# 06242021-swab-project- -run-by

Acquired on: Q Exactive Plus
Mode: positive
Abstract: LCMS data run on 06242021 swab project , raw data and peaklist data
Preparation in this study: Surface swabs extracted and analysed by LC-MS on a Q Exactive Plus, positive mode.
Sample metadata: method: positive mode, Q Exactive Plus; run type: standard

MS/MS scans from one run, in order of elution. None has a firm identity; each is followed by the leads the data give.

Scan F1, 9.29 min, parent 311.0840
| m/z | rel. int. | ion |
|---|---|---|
| 311.0799 | 100 | C12H15N4O4S+ (precursor) |
| 283.0794 | 24 |  |
| 245.1035 | 13 | C12H13N4O2+ loss of H2O2S |
| 239.0893 | 33 | C10H13N3O4+• |
| 238.0855 | 9 |  |
| 218.0228 | 9 | C6H8N3O4S+ loss of C6H7N |
| 173.0583 | 6 |  |
| 156.0768 | 94 | C6H10N3O2+ loss of C6H5NO2S |
| 156.0113 | 55 | C6H6NO2S+ loss of C6H9N3O2 |
| 155.0689 | 6 |  |
| 154.0614 | 6 | C6H8N3O2+ loss of C6H7NO2S |
| 108.0447 | 66 | C6H6NO+ |
| 95.0857 | 5 | C7H11+ |
| 92.0498 | 21 | C6H6N+ |
| 69.0704 | 5 | C5H9+ |
| 68.0501 | 8 | C4H6N+ |
| 65.0391 | 8 | C5H5+ |
| 57.0706 | 5 | C4H9+ |
ID: Likely Sulfadimethoxine, COc1cc(NS(=O)(=O)c2ccc(N)cc2)nc(OC)n1 or a close isomer (C12H14N4O4S, [M+H]+).
Ranked candidates for C12H14N4O4S [M+H]+: Sulfadimethoxine, COc1cc(NS(=O)(=O)c2ccc(N)cc2)nc(OC)n1 (16%); Sulfadoxine, COc1ncnc(NS(=O)(=O)c2ccc(N)cc2)c1OC (3%); none of these (81%)

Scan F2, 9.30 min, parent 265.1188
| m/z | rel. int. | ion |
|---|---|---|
| 247.2390 | 45 |  |
| 234.1356 | 100 |  |
| 192.0894 | 42 | C10H12N2O2+• |
| 182.2362 | 37 |  |
| 160.1384 | 42 |  |
| 118.0735 | 49 |  |
| 105.0703 | 49 | C8H9+ loss of C5H8N2O4 |
| 95.0866 | 41 |  |
| 95.0500 | 50 | C6H7O+ loss of C7H10N2O3 |
| 91.0546 | 80 | C7H7+ loss of C6H10N2O4 |
| 69.0705 | 35 | C5H9+ loss of C8H8N2O4 |
ID: Best ion formula, uncertain: C13H17N2O4+.
Ranked candidates for C13H16N2O4 [M+H]+: 2,2,3,3-tetramethyl-5,6-dinitro-1H-indene, CC1(C)Cc2cc([N+](=O)[O-])c([N+](=O)[O-])cc2C1(C)C (20%); none of these (80%)

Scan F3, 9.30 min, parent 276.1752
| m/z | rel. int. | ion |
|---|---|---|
| 276.1740 | 100 | C20H22N+ (precursor) |
| 242.8078 | 4 |  |
| 233.1326 | 5 | C18H17+ loss of C2H5N |
| 231.1167 | 31 | C18H15+ loss of C2H7N |
| 229.1009 | 6 |  |
| 216.0931 | 46 | C17H12+• |
| 215.0854 | 21 |  |
| 205.1011 | 14 | C16H13+ loss of C4H9N |
| 203.0845 | 6 |  |
| 193.1019 | 5 | C15H13+ loss of C5H9N |
| 191.0857 | 20 | C15H11+ loss of C5H11N |
| 153.0700 | 6 | C12H9+ loss of C8H13N |
| 117.0702 | 3 | C9H9+ loss of C11H13N |
| 84.0814 | 29 | C5H10N+ loss of C15H12 |
| 80.0763 | 3 |  |
| 58.0659 | 26 | C3H8N+ dimethyliminium |
ID: [M+H]+ of C20H21N, probably cyclobenzaprine, CN(C)CCC=C1c2ccccc2C=Cc2ccccc21.
Ranked candidates for C20H21N [M+H]+: cyclobenzaprine, CN(C)CCC=C1c2ccccc2C=Cc2ccccc21 (76%); none of these (24%)

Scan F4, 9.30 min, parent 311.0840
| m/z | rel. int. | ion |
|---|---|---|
| 311.0800 | 100 | C12H15N4O4S+ (precursor) |
| 283.0784 | 8 |  |
| 245.1027 | 10 | C12H13N4O2+ loss of H2O2S |
| 239.0898 | 13 | C10H13N3O4+• |
| 238.0863 | 3 |  |
| 236.0334 | 5 |  |
| 218.0221 | 3 |  |
| 173.0581 | 3 |  |
| 156.0768 | 56 | C6H10N3O2+ loss of C6H5NO2S |
| 156.0114 | 27 | C6H6NO2S+ loss of C6H9N3O2 |
| 154.0611 | 4 | C6H8N3O2+ loss of C6H7NO2S |
| 110.0603 | 5 | C6H8NO+ |
| 108.0447 | 34 | C6H6NO+ |
| 95.0857 | 3 | C7H11+ |
| 92.0498 | 11 | C6H6N+ |
| 69.0704 | 3 | C5H9+ |
| 68.0501 | 5 | C4H6N+ |
| 65.0391 | 6 | C5H5+ |
ID: Tentatively Sulfadimethoxine, COc1cc(NS(=O)(=O)c2ccc(N)cc2)nc(OC)n1 or a related isomer (C12H14N4O4S, [M+H]+).
Ranked candidates for C12H14N4O4S [M+H]+: Sulfadimethoxine, COc1cc(NS(=O)(=O)c2ccc(N)cc2)nc(OC)n1 (45%); Sulfadoxine, COc1ncnc(NS(=O)(=O)c2ccc(N)cc2)c1OC (16%); sulphamoprine, COc1cc(OC)nc(NS(=O)(=O)c2ccc(N)cc2)n1 (7%); none of these (32%)

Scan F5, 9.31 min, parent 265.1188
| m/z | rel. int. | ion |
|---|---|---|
| 234.1359 | 100 |  |
| 192.0887 | 24 | C10H12N2O2+• |
| 140.9172 | 23 |  |
| 128.9541 | 35 |  |
| 118.0734 | 32 |  |
| 117.0701 | 27 | C9H9+ loss of C4H8N2O4 |
| 106.0733 | 53 |  |
| 105.0701 | 84 | C8H9+ loss of C5H8N2O4 |
| 98.0403 | 21 |  |
| 95.0861 | 26 | C7H11+ loss of C6H6N2O4 |
| 93.0704 | 22 | C7H9+ loss of C6H8N2O4 |
| 92.0581 | 38 |  |
| 91.0549 | 57 | C7H7+ loss of C6H10N2O4 |
| 81.0704 | 38 | C6H9+ loss of C7H8N2O4 |
| 51.9600 | 21 |  |
ID: Best ion formula, uncertain: C13H17N2O4+.

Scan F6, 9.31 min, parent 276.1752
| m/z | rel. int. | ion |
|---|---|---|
| 276.1742 | 100 | C20H22N+ (precursor) |
| 233.1315 | 5 |  |
| 231.1168 | 36 | C18H15+ loss of C2H7N |
| 229.1006 | 7 |  |
| 216.0934 | 66 | C17H12+• |
| 215.0853 | 37 |  |
| 205.1007 | 23 | C16H13+ loss of C4H9N |
| 204.0940 | 5 |  |
| 203.0858 | 7 | C16H11+ loss of C4H11N |
| 193.1012 | 7 | C15H13+ loss of C5H9N |
| 191.0857 | 24 | C15H11+ loss of C5H11N |
| 153.0701 | 8 | C12H9+ loss of C8H13N |
| 117.0698 | 4 | C9H9+ loss of C11H13N |
| 115.0545 | 9 | C9H7+ loss of C11H15N |
| 105.0701 | 5 | C8H9+ loss of C12H13N |
| 91.0546 | 7 | C7H7+ benzyl/tropylium |
| 84.0813 | 32 | C5H10N+ loss of C15H12 |
| 58.0658 | 32 | C3H8N+ dimethyliminium |
ID: [M+H]+ of C20H21N, probably cyclobenzaprine, CN(C)CCC=C1c2ccccc2C=Cc2ccccc21.
Ranked candidates for C20H21N [M+H]+: cyclobenzaprine, CN(C)CCC=C1c2ccccc2C=Cc2ccccc21 (76%); none of these (24%)

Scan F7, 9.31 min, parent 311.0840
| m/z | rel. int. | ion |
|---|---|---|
| 311.0801 | 100 | C12H15N4O4S+ (precursor) |
| 283.0793 | 8 |  |
| 245.1027 | 10 | C12H13N4O2+ loss of H2O2S |
| 239.0897 | 19 | C10H13N3O4+• |
| 218.0231 | 5 | C6H8N3O4S+ loss of C6H7N |
| 211.0946 | 6 |  |
| 173.0580 | 7 | C9H7N3O+• |
| 156.0768 | 65 | C6H10N3O2+ loss of C6H5NO2S |
| 156.0115 | 37 | C6H6NO2S+ loss of C6H9N3O2 |
| 154.0612 | 5 | C6H8N3O2+ loss of C6H7NO2S |
| 110.0602 | 8 | C6H8NO+ |
| 108.0446 | 48 | C6H6NO+ |
| 92.0498 | 18 | C6H6N+ |
| 83.0861 | 6 | C6H11+ |
| 69.0704 | 6 | C5H9+ |
| 68.0500 | 6 | C4H6N+ |
| 65.0392 | 8 | C5H5+ |
| 55.0550 | 5 | C4H7+ |
ID: Tentatively Sulfadimethoxine, COc1cc(NS(=O)(=O)c2ccc(N)cc2)nc(OC)n1 or a related isomer (C12H14N4O4S, [M+H]+).
Ranked candidates for C12H14N4O4S [M+H]+: Sulfadimethoxine, COc1cc(NS(=O)(=O)c2ccc(N)cc2)nc(OC)n1 (44%); Sulfadoxine, COc1ncnc(NS(=O)(=O)c2ccc(N)cc2)c1OC (16%); sulphamoprine, COc1cc(OC)nc(NS(=O)(=O)c2ccc(N)cc2)n1 (7%); none of these (33%)

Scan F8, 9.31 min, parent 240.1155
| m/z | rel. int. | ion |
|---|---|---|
| 212.1066 | 23 |  |
| 205.1943 | 24 |  |
| 198.0913 | 100 |  |
| 97.0651 | 19 | C6H9O+ loss of C7H10ClN |
| 95.0861 | 30 | C7H11+ loss of C6H8ClNO |
| 89.0606 | 22 |  |
| 83.0860 | 31 | C6H11+ loss of C7H8ClNO |
| 81.0703 | 23 | C6H9+ loss of C7H10ClNO |
| 69.0704 | 60 | C5H9+ loss of C8H10ClNO |
| 68.9629 | 19 |  |
| 67.0549 | 30 | C5H7+ loss of C8H12ClNO |
| 58.0660 | 21 | C3H8N+ loss of C10H11ClO |
| 57.0707 | 52 | C4H9+ loss of C9H10ClNO |
| 55.0551 | 27 | C4H7+ loss of C9H12ClNO |
ID: C13H19ClNO+; most likely C13H18ClNO as [M+H]+. No structure assigned. A better scan would help confirm this.

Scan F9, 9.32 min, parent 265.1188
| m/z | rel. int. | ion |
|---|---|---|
| 234.1361 | 78 |  |
| 194.1038 | 36 |  |
| 192.0897 | 100 | C10H12N2O2+• |
| 134.1244 | 33 |  |
| 124.0298 | 36 |  |
| 118.0732 | 44 |  |
| 117.0700 | 63 | C9H9+ loss of C4H8N2O4 |
| 106.0735 | 91 |  |
| 105.0702 | 91 | C8H9+ loss of C5H8N2O4 |
| 96.8778 | 35 |  |
| 95.0859 | 34 | C7H11+ loss of C6H6N2O4 |
| 92.0580 | 36 |  |
| 91.0547 | 77 | C7H7+ loss of C6H10N2O4 |
| 81.0704 | 49 | C6H9+ loss of C7H8N2O4 |
| 63.9087 | 38 |  |
ID: Best ion formula, uncertain: C13H17N2O4+.

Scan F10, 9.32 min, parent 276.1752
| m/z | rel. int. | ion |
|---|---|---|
| 276.1743 | 100 | C20H22N+ (precursor) |
| 231.1171 | 30 | C18H15+ loss of C2H7N |
| 229.1012 | 8 |  |
| 216.0933 | 57 | C17H12+• |
| 215.0855 | 40 |  |
| 205.1011 | 18 | C16H13+ loss of C4H9N |
| 204.0932 | 6 | C16H12+• |
| 203.0853 | 7 | C16H11+ loss of C4H11N |
| 202.0785 | 5 |  |
| 193.1010 | 5 | C15H13+ loss of C5H9N |
| 191.0857 | 19 | C15H11+ loss of C5H11N |
| 190.0787 | 3 |  |
| 153.0698 | 8 | C12H9+ loss of C8H13N |
| 117.0699 | 5 | C9H9+ loss of C11H13N |
| 115.0543 | 9 | C9H7+ loss of C11H15N |
| 91.0547 | 4 | C7H7+ benzyl/tropylium |
| 84.0812 | 29 | C5H10N+ loss of C15H12 |
| 58.0659 | 28 | C3H8N+ dimethyliminium |
ID: [M+H]+ of C20H21N, probably cyclobenzaprine, CN(C)CCC=C1c2ccccc2C=Cc2ccccc21. Likely class: Dibenzocycloheptenes.
Ranked candidates for C20H21N [M+H]+: cyclobenzaprine, CN(C)CCC=C1c2ccccc2C=Cc2ccccc21 (76%); none of these (24%)

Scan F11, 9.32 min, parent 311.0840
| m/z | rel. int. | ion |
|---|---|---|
| 311.0800 | 100 | C12H15N4O4S+ (precursor) |
| 283.0796 | 11 |  |
| 245.1030 | 7 | C12H13N4O2+ loss of H2O2S |
| 239.0892 | 14 |  |
| 230.0795 | 3 |  |
| 218.0227 | 4 | C6H8N3O4S+ loss of C6H7N |
| 211.0578 | 5 |  |
| 173.0585 | 4 |  |
| 156.0768 | 57 | C6H10N3O2+ loss of C6H5NO2S |
| 156.0113 | 29 | C6H6NO2S+ loss of C6H9N3O2 |
| 155.0690 | 3 |  |
| 154.0611 | 4 | C6H8N3O2+ loss of C6H7NO2S |
| 110.0604 | 5 | C6H8NO+ |
| 108.0447 | 35 | C6H6NO+ |
| 106.9505 | 3 |  |
| 92.0501 | 14 | C6H6N+ |
| 68.0500 | 6 | C4H6N+ |
| 65.0393 | 4 | C5H5+ |
ID: Likely Sulfadimethoxine, COc1cc(NS(=O)(=O)c2ccc(N)cc2)nc(OC)n1 or a close isomer (C12H14N4O4S, [M+H]+).
Ranked candidates for C12H14N4O4S [M+H]+: Sulfadimethoxine, COc1cc(NS(=O)(=O)c2ccc(N)cc2)nc(OC)n1 (45%); Sulfadoxine, COc1ncnc(NS(=O)(=O)c2ccc(N)cc2)c1OC (16%); sulphamoprine, COc1cc(OC)nc(NS(=O)(=O)c2ccc(N)cc2)n1 (7%); none of these (32%)

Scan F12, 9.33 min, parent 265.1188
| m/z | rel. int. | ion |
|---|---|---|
| 234.1358 | 100 |  |
| 193.7787 | 27 |  |
| 170.0605 | 27 | C11H8NO+ loss of C2H9NO3 |
| 163.9826 | 27 |  |
| 106.0732 | 38 |  |
| 105.0704 | 53 | C8H9+ loss of C5H8N2O4 |
| 95.0857 | 32 | C7H11+ loss of C6H6N2O4 |
| 91.0545 | 60 | C7H7+ loss of C6H10N2O4 |
| 84.9868 | 28 |  |
| 81.0703 | 31 | C6H9+ loss of C7H8N2O4 |
| 74.9737 | 24 |  |
| 67.0546 | 42 | C5H7+ loss of C8H10N2O4 |
| 63.9704 | 26 |  |
ID: C13H17N2O4+; most likely C13H16N2O4 as [M+H]+. No structure assigned. A better scan would help confirm this.

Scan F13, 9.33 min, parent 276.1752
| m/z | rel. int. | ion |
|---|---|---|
| 276.1743 | 100 | C20H22N+ (precursor) |
| 233.1319 | 5 | C18H17+ loss of C2H5N |
| 231.1165 | 29 | C18H15+ loss of C2H7N |
| 229.1016 | 6 |  |
| 216.0931 | 53 | C17H12+• |
| 215.0853 | 29 |  |
| 205.1013 | 17 | C16H13+ loss of C4H9N |
| 204.0924 | 2 |  |
| 203.0856 | 7 | C16H11+ loss of C4H11N |
| 193.1012 | 5 | C15H13+ loss of C5H9N |
| 191.0856 | 18 | C15H11+ loss of C5H11N |
| 153.0699 | 6 | C12H9+ loss of C8H13N |
| 117.0698 | 3 | C9H9+ loss of C11H13N |
| 115.0545 | 9 | C9H7+ loss of C11H15N |
| 105.0705 | 3 | C8H9+ loss of C12H13N |
| 91.0546 | 6 | C7H7+ benzyl/tropylium |
| 84.0813 | 22 | C5H10N+ loss of C15H12 |
| 58.0659 | 27 | C3H8N+ dimethyliminium |
ID: [M+H]+ of C20H21N, probably cyclobenzaprine, CN(C)CCC=C1c2ccccc2C=Cc2ccccc21.
Ranked candidates for C20H21N [M+H]+: cyclobenzaprine, CN(C)CCC=C1c2ccccc2C=Cc2ccccc21 (76%); none of these (24%)

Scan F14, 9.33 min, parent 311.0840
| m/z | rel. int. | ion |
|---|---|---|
| 311.0798 | 100 | C12H15N4O4S+ (precursor) |
| 283.0788 | 6 |  |
| 245.1024 | 7 |  |
| 239.0889 | 17 |  |
| 236.0329 | 4 |  |
| 211.0946 | 3 |  |
| 211.0584 | 4 |  |
| 173.0585 | 4 |  |
| 156.0767 | 50 | C6H10N3O2+ loss of C6H5NO2S |
| 156.0113 | 29 | C6H6NO2S+ loss of C6H9N3O2 |
| 154.0610 | 5 | C6H8N3O2+ loss of C6H7NO2S |
| 127.0499 | 3 | C5H7N2O2+ loss of C7H8N2O2S |
| 110.0603 | 5 | C6H8NO+ |
| 108.0447 | 33 | C6H6NO+ |
| 95.0860 | 3 | C7H11+ |
| 92.0499 | 15 | C6H6N+ |
| 68.0500 | 5 | C4H6N+ |
| 65.0392 | 3 | C5H5+ |
ID: Likely Sulfadimethoxine, COc1cc(NS(=O)(=O)c2ccc(N)cc2)nc(OC)n1 or a close isomer (C12H14N4O4S, [M+H]+).
Ranked candidates for C12H14N4O4S [M+H]+: Sulfadimethoxine, COc1cc(NS(=O)(=O)c2ccc(N)cc2)nc(OC)n1 (45%); Sulfadoxine, COc1ncnc(NS(=O)(=O)c2ccc(N)cc2)c1OC (16%); sulphamoprine, COc1cc(OC)nc(NS(=O)(=O)c2ccc(N)cc2)n1 (7%); none of these (32%)

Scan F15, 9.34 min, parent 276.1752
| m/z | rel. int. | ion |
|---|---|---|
| 276.1741 | 100 | C20H22N+ (precursor) |
| 233.1322 | 4 | C18H17+ loss of C2H5N |
| 231.1166 | 27 | C18H15+ loss of C2H7N |
| 229.1014 | 6 |  |
| 216.0932 | 46 | C17H12+• |
| 215.0852 | 26 |  |
| 205.1009 | 13 | C16H13+ loss of C4H9N |
| 203.0856 | 7 | C16H11+ loss of C4H11N |
| 202.0775 | 4 |  |
| 193.1005 | 6 | C15H13+ loss of C5H9N |
| 191.0852 | 18 | C15H11+ loss of C5H11N |
| 153.0708 | 5 | C12H9+ loss of C8H13N |
| 117.0703 | 5 | C9H9+ loss of C11H13N |
| 115.0543 | 7 | C9H7+ loss of C11H15N |
| 105.0700 | 4 | C8H9+ loss of C12H13N |
| 91.0545 | 5 | C7H7+ benzyl/tropylium |
| 84.0812 | 20 | C5H10N+ loss of C15H12 |
| 58.0658 | 20 | C3H8N+ dimethyliminium |
ID: [M+H]+ of C20H21N, probably cyclobenzaprine, CN(C)CCC=C1c2ccccc2C=Cc2ccccc21.
Ranked candidates for C20H21N [M+H]+: cyclobenzaprine, CN(C)CCC=C1c2ccccc2C=Cc2ccccc21 (76%); none of these (24%)

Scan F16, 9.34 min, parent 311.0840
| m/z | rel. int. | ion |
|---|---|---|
| 311.0799 | 100 | C12H15N4O4S+ (precursor) |
| 283.0796 | 6 |  |
| 245.1031 | 6 | C12H13N4O2+ loss of H2O2S |
| 239.0889 | 16 |  |
| 218.0229 | 6 | C6H8N3O4S+ loss of C6H7N |
| 211.0943 | 4 |  |
| 211.0581 | 5 |  |
| 156.0768 | 55 | C6H10N3O2+ loss of C6H5NO2S |
| 156.0113 | 21 | C6H6NO2S+ loss of C6H9N3O2 |
| 154.0610 | 5 | C6H8N3O2+ loss of C6H7NO2S |
| 127.0503 | 3 | C5H7N2O2+ loss of C7H8N2O2S |
| 110.0604 | 5 | C6H8NO+ |
| 108.0446 | 40 | C6H6NO+ |
| 92.0500 | 14 | C6H6N+ |
| 69.0705 | 4 | C5H9+ |
| 68.0501 | 6 | C4H6N+ |
| 65.0390 | 3 | C5H5+ |
| 57.0705 | 3 | C4H9+ |
ID: Tentatively Sulfadimethoxine, COc1cc(NS(=O)(=O)c2ccc(N)cc2)nc(OC)n1 or a related isomer (C12H14N4O4S, [M+H]+).
Ranked candidates for C12H14N4O4S [M+H]+: Sulfadimethoxine, COc1cc(NS(=O)(=O)c2ccc(N)cc2)nc(OC)n1 (45%); Sulfadoxine, COc1ncnc(NS(=O)(=O)c2ccc(N)cc2)c1OC (16%); sulphamoprine, COc1cc(OC)nc(NS(=O)(=O)c2ccc(N)cc2)n1 (7%); none of these (32%)

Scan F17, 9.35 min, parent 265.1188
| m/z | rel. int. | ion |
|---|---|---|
| 247.1301 | 23 |  |
| 234.1354 | 100 |  |
| 219.1109 | 23 |  |
| 192.0892 | 46 | C10H12N2O2+• |
| 156.0879 | 22 |  |
| 117.0696 | 37 | C9H9+ loss of C4H8N2O4 |
| 111.0805 | 29 | C7H11O+ loss of C6H6N2O3 |
| 106.0734 | 40 |  |
| 105.0703 | 55 | C8H9+ loss of C5H8N2O4 |
| 95.0859 | 28 | C7H11+ loss of C6H6N2O4 |
| 92.0578 | 35 |  |
| 91.0546 | 75 | C7H7+ loss of C6H10N2O4 |
ID: Best ion formula, uncertain: C13H17N2O4+.

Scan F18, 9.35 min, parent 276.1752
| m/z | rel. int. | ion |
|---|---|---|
| 276.1745 | 100 | C20H22N+ (precursor) |
| 231.1168 | 26 | C18H15+ loss of C2H7N |
| 227.8744 | 2 |  |
| 216.0932 | 28 | C17H12+• |
| 215.0849 | 20 |  |
| 205.1014 | 12 | C16H13+ loss of C4H9N |
| 193.1019 | 6 | C15H13+ loss of C5H9N |
| 191.0851 | 10 | C15H11+ loss of C5H11N |
| 167.0821 | 2 |  |
| 153.0695 | 4 | C12H9+ loss of C8H13N |
| 142.1490 | 2 |  |
| 117.0699 | 2 | C9H9+ loss of C11H13N |
| 115.0548 | 5 | C9H7+ loss of C11H15N |
| 105.0701 | 2 | C8H9+ loss of C12H13N |
| 84.0812 | 20 | C5H10N+ loss of C15H12 |
| 58.0659 | 15 | C3H8N+ dimethyliminium |
ID: [M+H]+ of C20H21N, probably cyclobenzaprine, CN(C)CCC=C1c2ccccc2C=Cc2ccccc21.
Ranked candidates for C20H21N [M+H]+: cyclobenzaprine, CN(C)CCC=C1c2ccccc2C=Cc2ccccc21 (75%); none of these (25%)

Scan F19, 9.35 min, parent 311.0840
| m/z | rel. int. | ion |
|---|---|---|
| 311.0799 | 100 | C12H15N4O4S+ (precursor) |
| 283.0783 | 6 |  |
| 245.1023 | 6 |  |
| 239.0885 | 15 |  |
| 218.0232 | 3 | C6H8N3O4S+ loss of C6H7N |
| 211.0935 | 4 |  |
| 211.0584 | 6 |  |
| 156.0768 | 75 | C6H10N3O2+ loss of C6H5NO2S |
| 156.0113 | 36 | C6H6NO2S+ loss of C6H9N3O2 |
| 155.0693 | 4 |  |
| 154.0612 | 6 | C6H8N3O2+ loss of C6H7NO2S |
| 141.0527 | 3 |  |
| 127.0508 | 4 | C5H7N2O2+ loss of C7H8N2O2S |
| 110.0603 | 6 | C6H8NO+ |
| 108.0446 | 48 | C6H6NO+ |
| 92.0499 | 21 | C6H6N+ |
| 68.0500 | 5 | C4H6N+ |
| 65.0391 | 6 | C5H5+ |
ID: Likely Sulfadimethoxine, COc1cc(NS(=O)(=O)c2ccc(N)cc2)nc(OC)n1 or a close isomer (C12H14N4O4S, [M+H]+).
Ranked candidates for C12H14N4O4S [M+H]+: Sulfadimethoxine, COc1cc(NS(=O)(=O)c2ccc(N)cc2)nc(OC)n1 (45%); Sulfadoxine, COc1ncnc(NS(=O)(=O)c2ccc(N)cc2)c1OC (16%); sulphamoprine, COc1cc(OC)nc(NS(=O)(=O)c2ccc(N)cc2)n1 (7%); none of these (32%)

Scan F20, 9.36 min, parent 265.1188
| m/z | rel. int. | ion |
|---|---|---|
| 234.1355 | 71 |  |
| 192.0883 | 47 |  |
| 121.1012 | 24 | C9H13+ loss of C4H4N2O4 |
| 118.0733 | 37 |  |
| 117.0704 | 28 | C9H9+ loss of C4H8N2O4 |
| 106.0736 | 26 |  |
| 105.0703 | 55 | C8H9+ loss of C5H8N2O4 |
| 96.1348 | 23 |  |
| 93.0701 | 27 | C7H9+ loss of C6H8N2O4 |
| 92.0582 | 51 |  |
| 91.0545 | 100 | C7H7+ loss of C6H10N2O4 |
| 81.0703 | 31 | C6H9+ loss of C7H8N2O4 |
| 69.0704 | 23 | C5H9+ loss of C8H8N2O4 |
ID: Best ion formula, uncertain: C13H17N2O4+.

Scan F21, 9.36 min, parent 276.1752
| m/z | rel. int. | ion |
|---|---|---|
| 276.1741 | 100 | C20H22N+ (precursor) |
| 233.1320 | 5 | C18H17+ loss of C2H5N |
| 231.1165 | 40 | C18H15+ loss of C2H7N |
| 229.1006 | 4 |  |
| 216.0932 | 46 | C17H12+• |
| 215.0854 | 22 |  |
| 205.1014 | 20 | C16H13+ loss of C4H9N |
| 204.0937 | 2 |  |
| 203.0853 | 4 | C16H11+ loss of C4H11N |
| 202.0764 | 3 |  |
| 193.1010 | 8 | C15H13+ loss of C5H9N |
| 191.0854 | 21 | C15H11+ loss of C5H11N |
| 153.0695 | 5 | C12H9+ loss of C8H13N |
| 115.0544 | 6 | C9H7+ loss of C11H15N |
| 105.0703 | 4 | C8H9+ loss of C12H13N |
| 91.0545 | 3 | C7H7+ benzyl/tropylium |
| 84.0813 | 27 | C5H10N+ loss of C15H12 |
| 58.0659 | 30 | C3H8N+ dimethyliminium |
ID: [M+H]+ of C20H21N, probably cyclobenzaprine, CN(C)CCC=C1c2ccccc2C=Cc2ccccc21.
Ranked candidates for C20H21N [M+H]+: cyclobenzaprine, CN(C)CCC=C1c2ccccc2C=Cc2ccccc21 (76%); none of these (24%)

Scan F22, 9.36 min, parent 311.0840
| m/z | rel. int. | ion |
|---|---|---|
| 311.0802 | 100 | C12H15N4O4S+ (precursor) |
| 283.0791 | 13 |  |
| 245.1026 | 11 | C12H13N4O2+ loss of H2O2S |
| 239.0891 | 23 |  |
| 238.0866 | 5 |  |
| 218.0230 | 7 | C6H8N3O4S+ loss of C6H7N |
| 211.0578 | 5 |  |
| 173.0586 | 6 |  |
| 156.0769 | 72 | C6H10N3O2+ loss of C6H5NO2S |
| 156.0113 | 33 | C6H6NO2S+ loss of C6H9N3O2 |
| 154.0613 | 4 | C6H8N3O2+ loss of C6H7NO2S |
| 110.0604 | 6 | C6H8NO+ |
| 109.1015 | 4 | C8H13+ |
| 108.0447 | 53 | C6H6NO+ |
| 92.0499 | 22 | C6H6N+ |
| 83.0858 | 5 | C6H11+ |
| 68.0500 | 7 | C4H6N+ |
| 65.0392 | 8 | C5H5+ |
ID: Likely Sulfadimethoxine, COc1cc(NS(=O)(=O)c2ccc(N)cc2)nc(OC)n1 or a close isomer (C12H14N4O4S, [M+H]+).
Ranked candidates for C12H14N4O4S [M+H]+: Sulfadimethoxine, COc1cc(NS(=O)(=O)c2ccc(N)cc2)nc(OC)n1 (45%); Sulfadoxine, COc1ncnc(NS(=O)(=O)c2ccc(N)cc2)c1OC (16%); sulphamoprine, COc1cc(OC)nc(NS(=O)(=O)c2ccc(N)cc2)n1 (7%); none of these (32%)

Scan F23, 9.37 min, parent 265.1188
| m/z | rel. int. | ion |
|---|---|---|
| 234.1352 | 53 |  |
| 202.9491 | 34 |  |
| 192.0894 | 56 | C10H12N2O2+• |
| 118.0737 | 46 |  |
| 106.0736 | 37 |  |
| 105.0707 | 36 | C8H9+ loss of C5H8N2O4 |
| 95.0860 | 50 | C7H11+ loss of C6H6N2O4 |
| 91.0547 | 100 | C7H7+ loss of C6H10N2O4 |
| 81.0702 | 42 | C6H9+ loss of C7H8N2O4 |
ID: C13H17N2O4+; most likely C13H16N2O4 as [M+H]+. No structure assigned. A better scan would help confirm this.

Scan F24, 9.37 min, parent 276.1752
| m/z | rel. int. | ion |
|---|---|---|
| 276.1742 | 100 | C20H22N+ (precursor) |
| 233.1304 | 3 |  |
| 231.1169 | 14 | C18H15+ loss of C2H7N |
| 229.1022 | 6 |  |
| 216.0931 | 43 | C17H12+• |
| 215.0855 | 36 |  |
| 205.1009 | 12 | C16H13+ loss of C4H9N |
| 204.0944 | 4 | C16H12+• |
| 203.0849 | 8 | C16H11+ loss of C4H11N |
| 193.1020 | 3 | C15H13+ loss of C5H9N |
| 191.0852 | 16 | C15H11+ loss of C5H11N |
| 153.0700 | 5 | C12H9+ loss of C8H13N |
| 117.0699 | 4 | C9H9+ loss of C11H13N |
| 116.0518 | 3 |  |
| 115.0545 | 6 | C9H7+ loss of C11H15N |
| 103.0070 | 3 |  |
| 84.0814 | 22 | C5H10N+ loss of C15H12 |
| 58.0658 | 17 | C3H8N+ dimethyliminium |
ID: [M+H]+ of C20H21N, probably cyclobenzaprine, CN(C)CCC=C1c2ccccc2C=Cc2ccccc21.
Ranked candidates for C20H21N [M+H]+: cyclobenzaprine, CN(C)CCC=C1c2ccccc2C=Cc2ccccc21 (76%); none of these (24%)

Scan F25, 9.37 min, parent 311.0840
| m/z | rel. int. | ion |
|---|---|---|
| 311.0801 | 100 | C12H15N4O4S+ (precursor) |
| 283.0781 | 8 |  |
| 245.1026 | 6 | C12H13N4O2+ loss of H2O2S |
| 239.0897 | 15 | C10H13N3O4+• |
| 238.0852 | 3 |  |
| 236.0330 | 4 |  |
| 218.0228 | 6 | C6H8N3O4S+ loss of C6H7N |
| 211.0584 | 5 |  |
| 173.0582 | 3 |  |
| 156.0768 | 59 | C6H10N3O2+ loss of C6H5NO2S |
| 156.0114 | 33 | C6H6NO2S+ loss of C6H9N3O2 |
| 155.0695 | 3 | C8H11O3+ loss of C4H4N4OS |
| 154.0611 | 3 | C6H8N3O2+ loss of C6H7NO2S |
| 110.0602 | 4 | C6H8NO+ |
| 108.0448 | 35 | C6H6NO+ |
| 92.0498 | 10 | C6H6N+ |
| 68.0501 | 5 | C4H6N+ |
| 65.0393 | 5 | C5H5+ |
ID: Likely Sulfadimethoxine, COc1cc(NS(=O)(=O)c2ccc(N)cc2)nc(OC)n1 or a close isomer (C12H14N4O4S, [M+H]+).
Ranked candidates for C12H14N4O4S [M+H]+: Sulfadimethoxine, COc1cc(NS(=O)(=O)c2ccc(N)cc2)nc(OC)n1 (45%); Sulfadoxine, COc1ncnc(NS(=O)(=O)c2ccc(N)cc2)c1OC (16%); sulphamoprine, COc1cc(OC)nc(NS(=O)(=O)c2ccc(N)cc2)n1 (7%); none of these (32%)
